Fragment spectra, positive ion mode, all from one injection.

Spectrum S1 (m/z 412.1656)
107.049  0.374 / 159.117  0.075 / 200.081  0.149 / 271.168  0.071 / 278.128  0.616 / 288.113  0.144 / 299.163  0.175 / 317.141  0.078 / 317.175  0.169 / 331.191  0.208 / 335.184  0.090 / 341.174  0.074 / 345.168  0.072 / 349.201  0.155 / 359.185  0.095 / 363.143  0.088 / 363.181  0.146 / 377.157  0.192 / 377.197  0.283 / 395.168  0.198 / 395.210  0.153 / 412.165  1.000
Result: [M+H]+ of C25H21N3O3; probably Coelenteramide, O=C(Cc1ccc(O)cc1)Nc1ncc(-c2ccc(O)cc2)nc1Cc1ccccc1 or a near isomer. Retention time: 479 s.

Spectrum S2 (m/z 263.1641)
123.080  0.075 (C8H11O+) / 133.101  0.174 (C10H13+) / 143.086  0.119 (C11H11+) / 145.101  0.084 (C11H13+) / 147.080  0.125 (C10H11O+) / 147.117  0.133 (C11H15+) / 157.101  0.146 (C12H13+) / 159.117  0.126 (C12H15+) / 161.096  0.079 (C11H13O+) / 173.132  0.076 (C13H17+) / 175.112  0.181 (C12H15O+) / 175.148  0.074 (C13H19+) / 189.091  0.149 (C12H13O2+) / 189.127  0.074 (C13H17O+) / 199.148  0.135 (C15H19+) / 203.106  0.155 (C13H15O2+) / 203.143  0.213 (C14H19O+) / 217.122  0.171 (C14H17O2+) / 217.159  0.162 (C15H21O+) / 245.117  0.190 / 245.153  0.286 / 263.164  1.000 (C16H23O3+ (precursor))
Result: Composition C16H23O3+; not identified further. Retention time: 479 s.

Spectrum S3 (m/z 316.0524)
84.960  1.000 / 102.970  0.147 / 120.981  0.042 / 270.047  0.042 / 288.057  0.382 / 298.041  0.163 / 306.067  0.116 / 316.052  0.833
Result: Mass differences fit H2O to 298.041, CO to 288.057. No formula scored well. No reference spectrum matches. Retention time: 506 s.

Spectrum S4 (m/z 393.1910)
107.086  0.189 (C8H11+) / 119.085  0.149 (C9H11+) / 121.101  0.161 (C9H13+) / 143.085  0.146 (C11H11+) / 157.101  0.180 (C12H13+) / 171.116  0.165 (C13H15+) / 187.112  0.176 (C13H15O+) / 255.139  0.160 (C17H19O2+) / 283.168  0.312 (C19H23O2+) / 297.148  0.192 (C19H21O3+) / 311.162  0.183 / 315.158  0.475 / 329.174  0.329 (C20H25O4+) / 333.168  0.158 (C19H25O5+) / 343.154  0.145 (C20H23O5+) / 347.186  0.146 (C20H27O5+) / 357.169  0.196 (C21H25O5+) / 361.163  0.147 (C20H25O6+) / 375.180  0.482 (C21H27O6+) / 375.220  0.152 / 376.183  0.321 / 393.191  1.000 (C21H29O7+ (precursor))
Result: Likely formula C21H28O7 ([M+H]+, ion C21H29O7+). Retention time: 473 s.

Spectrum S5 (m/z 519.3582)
214.159  0.186 (C15H20N+) / 229.183  0.130 (C16H23N+•) / 256.206  0.069 (C18H26N+) / 324.269  0.047 (C23H34N+) / 475.368  1.000 (C32H47N2O+) / 519.358  0.520 (C33H47N2O3+ (precursor))
Result: Likely formula C33H46N2O3 ([M+H]+, ion C33H47N2O3+). Retention time: 523 s.

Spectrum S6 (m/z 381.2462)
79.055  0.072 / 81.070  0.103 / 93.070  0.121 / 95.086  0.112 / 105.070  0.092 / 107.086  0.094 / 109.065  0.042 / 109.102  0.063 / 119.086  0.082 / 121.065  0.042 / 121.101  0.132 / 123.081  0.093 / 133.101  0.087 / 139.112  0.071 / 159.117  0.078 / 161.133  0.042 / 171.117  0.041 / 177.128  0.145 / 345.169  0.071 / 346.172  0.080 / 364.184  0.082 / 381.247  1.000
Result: By mass alone: 171.117 C13H15+, 161.133 C12H17+, 159.117 C12H15+, 139.112 C9H15O+, 133.101 C10H13+, 123.081 C8H11O+, 121.101 C9H13+, 121.065 C8H9O+, 119.086 C9H11+, 109.102 C8H13+, 109.065 C7H9O+, 107.086 C8H11+, 105.070 C8H9+, 95.086 C7H11+, 93.070 C7H9+, 81.070 C6H9+, 79.055 C6H7+. Tentative formulas, best first: C22H37O3S+ 0.26. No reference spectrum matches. Retention time: 492 s.

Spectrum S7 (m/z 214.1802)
79.054  0.049 (C6H7+) / 81.070  0.365 (C6H9+) / 83.086  0.148 (C6H11+) / 85.065  0.133 (C5H9O+) / 93.070  0.047 (C7H9+) / 95.049  0.150 (C6H7O+) / 95.085  0.969 (C7H11+) / 97.065  0.122 (C6H9O+) / 97.101  0.051 (C7H13+) / 99.080  0.048 (C6H11O+) / 105.070  0.065 (C8H9+) / 109.101  0.190 (C8H13+) / 119.085  0.139 (C9H11+) / 133.101  0.144 (C10H13+) / 135.117  0.083 (C10H15+) / 137.132  0.103 (C10H17+) / 141.000  1.000 / 158.027  0.542 / 161.132  0.556 (C12H17+) / 179.143  0.262 (C12H19O+) / 197.153  0.119 (C12H21O2+) / 214.180  0.072 (C12H24NO2+ (precursor))
Result: Composition C12H24NO2+; not identified further. Retention time: 515 s.

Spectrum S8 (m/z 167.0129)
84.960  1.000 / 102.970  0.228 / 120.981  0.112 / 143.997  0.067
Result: Likely inorganic or metal-containing ion. Retention time: 516 s.

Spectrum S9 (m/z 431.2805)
81.070  0.033 (C6H9+) / 93.070  0.026 (C7H9+) / 105.070  0.030 (C8H9+) / 107.085  0.052 (C8H11+) / 119.086  0.035 (C9H11+) / 121.101  0.052 (C9H13+) / 131.085  0.024 (C10H11+) / 134.097  0.026 (C9H12N+) / 141.070  0.095 (C11H9+) / 145.101  0.024 (C11H13+) / 155.085  0.032 (C12H11+) / 173.133  0.025 (C13H17+) / 181.101  0.028 (C14H13+) / 183.116  0.025 (C14H15+) / 190.159  0.110 (C13H20N+) / 325.180  0.028 / 367.227  0.029 / 389.258  0.100 (C26H33N2O+) / 413.193  0.069 / 413.238  0.028 / 414.252  0.058 / 431.280  1.000 (C27H35N4O+ (precursor))
Result: Likely formula C27H34N4O ([M+H]+, ion C27H35N4O+). Retention time: 482 s.

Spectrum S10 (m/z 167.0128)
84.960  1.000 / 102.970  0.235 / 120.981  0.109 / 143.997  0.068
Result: Likely inorganic or metal-containing ion. Retention time: 480 s.

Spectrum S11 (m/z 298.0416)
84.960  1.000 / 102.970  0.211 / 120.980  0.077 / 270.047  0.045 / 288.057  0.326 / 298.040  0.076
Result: Likely inorganic or metal-containing ion. Retention time: 507 s.

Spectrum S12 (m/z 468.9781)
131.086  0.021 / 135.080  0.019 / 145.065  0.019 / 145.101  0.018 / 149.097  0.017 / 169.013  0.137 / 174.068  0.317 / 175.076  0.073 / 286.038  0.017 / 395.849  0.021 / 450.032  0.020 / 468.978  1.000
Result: By mass alone: 149.097 C10H13O+, 145.101 C11H13+, 131.086 C10H11+. No formula scored well. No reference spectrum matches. Retention time: 490 s.

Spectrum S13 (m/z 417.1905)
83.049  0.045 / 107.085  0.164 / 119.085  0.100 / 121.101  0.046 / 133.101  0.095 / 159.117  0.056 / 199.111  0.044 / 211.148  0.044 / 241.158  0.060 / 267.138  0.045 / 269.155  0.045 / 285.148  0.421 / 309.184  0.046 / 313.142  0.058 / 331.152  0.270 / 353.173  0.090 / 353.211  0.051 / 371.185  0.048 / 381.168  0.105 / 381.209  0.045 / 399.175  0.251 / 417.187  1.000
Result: Mass differences fit CH2O2 to 371.185, CH2O2 + H2O to 353.173, C5H8O4 to 285.148, C6H8O6 to 241.158. By mass alone: 159.117 C12H15+, 133.101 C10H13+, 121.101 C9H13+, 119.085 C9H11+, 107.085 C8H11+, 83.049 C5H7O+. No formula scored well. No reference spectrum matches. Retention time: 482 s.

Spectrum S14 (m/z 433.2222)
81.070  0.660 (C6H9+) / 99.044  0.254 (C5H7O2+) / 107.085  0.297 (C8H11+) / 123.081  0.245 (C8H11O+) / 133.101  0.272 (C10H13+) / 137.095  0.253 (C9H13O+) / 145.101  0.254 (C11H13+) / 147.080  0.236 (C10H11O+) / 149.096  0.293 (C10H13O+) / 157.101  0.269 (C12H13+) / 161.096  0.230 (C11H13O+) / 165.091  0.243 (C10H13O2+) / 175.076  0.598 (C11H11O2+) / 175.112  0.232 (C12H15O+) / 187.112  0.627 (C13H15O+) / 199.112  0.244 (C14H15O+) / 229.123  0.227 (C15H17O2+) / 355.189  0.244 (C22H27O4+) / 369.206  0.728 (C23H29O4+) / 387.217  0.298 (C23H31O5+) / 397.199  0.241 / 415.214  1.000
Result: Likely formula C24H32O7 ([M+H]+, ion C24H33O7+). Retention time: 476 s.
Chance of each structure for C24H32O7 [M+H]+: Chrolactomycin, C=C1C(=O)C2(OC)C(=O)OC34CC(C)C(C(=O)O)=CC3CCCC(C)CC(C)C1OC24 5% | CC1OC(=O)C2C(C)(C1=O)C(C)CC1(O)C3(C)CCC(=O)C(C)(C)C3=C(O)C(=O)C21C (in silico) 3% | Atranone T, CC1=CCC2=C(C(C)C)C(O)C(=O)OC2(C)CCC(C)=C2OC(=O)C3C2C1OC3(C)O 3% | none of these 89%

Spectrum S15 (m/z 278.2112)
95.086  0.071 (C7H11+) / 107.085  0.035 (C8H11+) / 135.116  0.049 (C10H15+) / 145.101  0.039 (C11H13+) / 151.111  0.049 (C10H15O+) / 159.117  0.075 (C12H15+) / 161.133  0.049 (C12H17+) / 173.094  0.042 / 191.181  0.048 / 201.163  0.075 (C15H21+) / 218.121  0.036 / 219.175  0.230 (C15H23O+) / 236.199  0.290 / 260.131  0.043 / 260.168  0.047 / 260.200  0.039 (C17H26NO+) / 261.149  0.197 / 278.211  1.000 (C17H28NO2+ (precursor))
Result: Likely formula C17H27NO2 ([M+H]+, ion C17H28NO2+). Retention time: 484 s.

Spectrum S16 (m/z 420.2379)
119.086  0.146 (C9H11+) / 183.117  0.080 (C14H15+) / 197.132  0.090 (C15H17+) / 215.107  0.081 (C14H15O2+) / 241.123  0.146 (C16H17O2+) / 257.154  0.177 (C17H21O2+) / 279.174  0.201 (C20H23O+) / 297.183  0.145 / 307.166  0.070 / 325.180  0.214 (C21H25O3+) / 329.175  0.078 (C20H25O4+) / 339.196  0.220 (C22H27O3+) / 341.174  0.599 (C21H25O4+) / 343.191  0.085 (C21H27O4+) / 353.175  0.359 (C22H25O4+) / 357.207  0.257 (C22H29O4+) / 367.189  0.093 (C23H27O4+) / 371.187  0.387 (C22H27O5+) / 385.201  0.376 (C23H29O5+) / 389.195  0.072 (C22H29O6+) / 402.229  0.166 (C23H32NO5+) / 403.214  1.000
Result: Likely formula C23H30O6 ([M+NH4]+, ion C23H34NO6+). Retention time: 502 s.

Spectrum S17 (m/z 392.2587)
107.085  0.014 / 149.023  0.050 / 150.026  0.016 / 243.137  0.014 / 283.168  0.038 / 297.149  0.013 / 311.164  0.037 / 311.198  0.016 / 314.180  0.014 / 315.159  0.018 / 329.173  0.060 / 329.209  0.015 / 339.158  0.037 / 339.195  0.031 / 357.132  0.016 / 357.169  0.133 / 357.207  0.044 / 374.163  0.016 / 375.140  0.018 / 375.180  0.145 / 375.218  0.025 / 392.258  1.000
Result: By mass alone: 107.085 C8H11+. No formula scored well. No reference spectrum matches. Retention time: 471 s.

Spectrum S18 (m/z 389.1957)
81.070  0.048 (C6H9+) / 95.085  0.099 (C7H11+) / 109.065  0.064 (C7H9O+) / 131.085  0.056 (C10H11+) / 157.101  0.067 (C12H13+) / 159.117  0.053 (C12H15+) / 161.096  0.056 (C11H13O+) / 185.133  0.063 (C14H17+) / 223.147  0.047 / 269.153  0.044 (C18H21O2+) / 283.169  0.058 (C19H23O2+) / 297.184  0.068 (C20H25O2+) / 311.163  0.050 (C20H23O3+) / 311.199  0.044 (C21H27O2+) / 325.179  0.059 (C21H25O3+) / 329.175  0.068 (C20H25O4+) / 343.189  0.058 (C21H27O4+) / 353.173  0.066 / 357.169  0.047 (C21H25O5+) / 371.183  0.253 / 371.225  0.053 / 389.195  1.000 (C22H29O6+ (precursor))
Result: Composition C22H29O6+; not identified further. Retention time: 501 s.
Chance of each structure for C22H28O6 [M+H]+: Quassin, COC1=CC(C)C2CC3OC(=O)CC4C(C)=C(OC)C(=O)C(C2(C)C1=O)C34C 30% | COC1=CC(C)C2CC3OC(=O)C=C4C(C)C5OCOC5C(C43C)C2(C)C1=O 12% | CC(C)C1(C)CC2OC23C2(C)CCC4=C(COC4=O)C2CC2OC23C1(O)C=O 7% | none of these 51%

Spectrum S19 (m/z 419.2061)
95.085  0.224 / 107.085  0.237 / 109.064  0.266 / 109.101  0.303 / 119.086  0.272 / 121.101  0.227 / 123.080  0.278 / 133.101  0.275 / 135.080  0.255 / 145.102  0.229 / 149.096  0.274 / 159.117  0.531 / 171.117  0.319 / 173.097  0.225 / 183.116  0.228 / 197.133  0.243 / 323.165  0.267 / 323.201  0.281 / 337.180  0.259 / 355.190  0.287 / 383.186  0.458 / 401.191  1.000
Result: Mass differences fit CH2O2 + H2O to 355.190. By mass alone: 171.117 C13H15+, 159.117 C12H15+, 149.096 C10H13O+, 145.102 C11H13+, 135.080 C9H11O+, 133.101 C10H13+, 123.080 C8H11O+, 121.101 C9H13+, 119.086 C9H11+, 109.101 C8H13+, 107.085 C8H11+, 95.085 C7H11+. No formula scored well. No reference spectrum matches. Retention time: 466 s.

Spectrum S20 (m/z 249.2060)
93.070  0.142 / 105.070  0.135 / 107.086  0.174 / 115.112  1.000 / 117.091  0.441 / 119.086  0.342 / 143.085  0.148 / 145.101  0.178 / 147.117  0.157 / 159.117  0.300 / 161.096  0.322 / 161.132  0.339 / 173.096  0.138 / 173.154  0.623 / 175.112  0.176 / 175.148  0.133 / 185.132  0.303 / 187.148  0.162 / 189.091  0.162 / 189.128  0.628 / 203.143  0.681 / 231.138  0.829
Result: Best ion formula, uncertain: C13H29O4+. A better scan would help confirm this. Retention time: 484 s.

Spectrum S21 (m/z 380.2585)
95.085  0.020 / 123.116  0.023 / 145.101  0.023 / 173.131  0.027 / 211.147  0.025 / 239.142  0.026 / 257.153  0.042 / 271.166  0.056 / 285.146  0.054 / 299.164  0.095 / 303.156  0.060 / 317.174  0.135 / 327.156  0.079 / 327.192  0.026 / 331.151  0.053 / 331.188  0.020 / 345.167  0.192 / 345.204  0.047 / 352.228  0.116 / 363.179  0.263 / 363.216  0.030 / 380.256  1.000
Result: Mass differences fit C2H4 to 352.228. By mass alone: 145.101 C11H13+, 123.116 C9H15+, 95.085 C7H11+. No formula scored well. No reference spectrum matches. Retention time: 482 s.

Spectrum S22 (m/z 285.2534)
85.065  0.047 (C5H9O+) / 88.112  0.130 (C5H14N+) / 170.154  0.517 (C10H20NO+) / 197.165  0.047 (C11H21N2O+) / 198.149  1.000 (C11H20NO2+) / 285.253  0.224 (C16H33N2O2+ (precursor))
Result: [M+H]+ of C16H32N2O2; best candidate, uncertain: N,N'-dipentylhexanediamide, CCCCCNC(=O)CCCCC(=O)NCCCCC. Likely class: Fatty Acyls. Retention time: 488 s.
Chance of each structure for C16H32N2O2 [M+H]+: N,N'-dipentylhexanediamide, CCCCCNC(=O)CCCCC(=O)NCCCCC 59% | N,N'-bis(3-methylbutyl)hexanediamide, CC(C)CCNC(=O)CCCCC(=O)NCCC(C)C 6% | none of these 35%

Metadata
Source given for the study: environmental samples
MS platform: Q Exactive
Preparation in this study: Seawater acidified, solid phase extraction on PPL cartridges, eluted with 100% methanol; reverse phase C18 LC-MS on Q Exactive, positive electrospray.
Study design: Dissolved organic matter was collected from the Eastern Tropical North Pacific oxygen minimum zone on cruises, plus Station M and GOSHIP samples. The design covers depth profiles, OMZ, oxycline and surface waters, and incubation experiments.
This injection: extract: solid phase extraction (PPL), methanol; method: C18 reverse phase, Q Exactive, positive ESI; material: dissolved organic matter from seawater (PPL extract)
Dataset: Lab ETNP 2017 and 2018
Keywords: DOM, marine metabolomes
